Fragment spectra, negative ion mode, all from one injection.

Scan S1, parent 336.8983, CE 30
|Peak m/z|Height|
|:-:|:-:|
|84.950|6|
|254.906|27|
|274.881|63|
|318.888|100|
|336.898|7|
Likely inorganic or metal-containing ion. RT 14.9 min.

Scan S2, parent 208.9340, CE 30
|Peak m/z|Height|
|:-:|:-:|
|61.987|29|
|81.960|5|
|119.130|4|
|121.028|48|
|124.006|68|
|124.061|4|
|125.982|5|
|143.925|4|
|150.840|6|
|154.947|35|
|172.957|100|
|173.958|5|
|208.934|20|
Likely metal adduct ion. RT 14.9 min.

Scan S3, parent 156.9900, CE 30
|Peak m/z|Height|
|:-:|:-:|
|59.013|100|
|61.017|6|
Neutral losses: H3PO4 to 59.013. The spectrum may be mixed. RT 14.9 min.

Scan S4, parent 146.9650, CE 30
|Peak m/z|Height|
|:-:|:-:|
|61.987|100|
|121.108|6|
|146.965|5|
Likely inorganic or metal-containing ion. RT 15.0 min.

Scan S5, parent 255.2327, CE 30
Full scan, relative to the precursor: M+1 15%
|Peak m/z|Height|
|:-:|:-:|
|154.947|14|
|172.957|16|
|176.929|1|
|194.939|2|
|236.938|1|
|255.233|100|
Ion formula probably C16H31O2-. RT 15.1 min.

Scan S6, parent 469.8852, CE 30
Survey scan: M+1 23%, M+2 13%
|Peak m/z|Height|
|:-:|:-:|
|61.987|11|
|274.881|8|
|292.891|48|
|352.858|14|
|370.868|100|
Likely inorganic or metal-containing ion. RT 15.1 min.

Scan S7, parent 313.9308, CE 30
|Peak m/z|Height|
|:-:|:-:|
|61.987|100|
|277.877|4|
Likely inorganic or metal-containing ion. RT 15.1 min.

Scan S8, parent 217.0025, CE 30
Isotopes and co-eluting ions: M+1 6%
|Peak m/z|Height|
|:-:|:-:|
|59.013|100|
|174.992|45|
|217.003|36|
Neutral losses: C2H2O to 174.992. Tentative formulas, best first: C4H11O6P2- (score 0.17, explains 86%). RT 15.2 min.

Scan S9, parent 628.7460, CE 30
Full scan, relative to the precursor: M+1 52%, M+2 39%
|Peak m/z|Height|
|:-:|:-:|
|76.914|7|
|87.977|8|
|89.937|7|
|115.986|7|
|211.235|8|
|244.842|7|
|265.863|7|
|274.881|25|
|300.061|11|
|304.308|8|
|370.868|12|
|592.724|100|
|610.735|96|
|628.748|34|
Likely inorganic or metal-containing ion. RT 15.2 min.

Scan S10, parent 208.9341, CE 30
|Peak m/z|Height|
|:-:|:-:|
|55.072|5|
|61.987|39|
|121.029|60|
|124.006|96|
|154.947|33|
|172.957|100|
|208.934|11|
Likely metal adduct ion. RT 15.3 min.

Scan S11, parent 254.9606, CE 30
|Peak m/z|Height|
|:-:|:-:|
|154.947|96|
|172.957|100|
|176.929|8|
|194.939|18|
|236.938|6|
Likely inorganic or metal-containing ion. The spectrum may be mixed. RT 15.3 min.

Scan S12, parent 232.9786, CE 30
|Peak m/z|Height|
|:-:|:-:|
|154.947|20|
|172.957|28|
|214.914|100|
Likely inorganic or metal-containing ion. The spectrum may be mixed. RT 15.4 min.

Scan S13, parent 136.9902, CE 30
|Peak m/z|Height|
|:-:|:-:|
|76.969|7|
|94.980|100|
Ion formula probably C3H5O4S-. RT 15.5 min.
Peak formulas, by exact mass: 76.969 = CHO2S- | 94.980 = CH3O3S-

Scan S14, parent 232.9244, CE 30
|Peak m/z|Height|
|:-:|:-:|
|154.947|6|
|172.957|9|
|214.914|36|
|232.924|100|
Likely inorganic or metal-containing ion. RT 15.5 min.

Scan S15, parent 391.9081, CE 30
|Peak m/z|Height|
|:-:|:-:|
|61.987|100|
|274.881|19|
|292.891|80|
Likely inorganic or metal-containing ion. RT 15.5 min.

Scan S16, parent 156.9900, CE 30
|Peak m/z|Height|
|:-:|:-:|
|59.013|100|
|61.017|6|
Neutral losses: H3PO4 to 59.013. The spectrum may be mixed. RT 15.6 min.

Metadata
Species: Mus musculus
Acquired on: Thermo Q Exactive HF-X Orbitrap
Method: HILIC negative mode
Genotype: hepatic Pptc7 knockout
Material: Liver
Extract: acetonitrile/methanol/water 4/4/2
Treatment: fasting 18 h
Sample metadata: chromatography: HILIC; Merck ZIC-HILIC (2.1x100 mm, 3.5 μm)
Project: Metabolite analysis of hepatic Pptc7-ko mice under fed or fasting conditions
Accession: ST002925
